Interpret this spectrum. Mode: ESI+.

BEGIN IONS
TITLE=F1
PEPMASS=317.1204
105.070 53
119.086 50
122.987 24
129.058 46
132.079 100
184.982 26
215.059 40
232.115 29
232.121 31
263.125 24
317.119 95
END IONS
Low-mass fragments fit 119.086 C9H11+, 105.070 C8H9+. tR 11.4 min. Collision energy 15.

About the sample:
Mass spectrometer: Waters SYNAPT G2-S
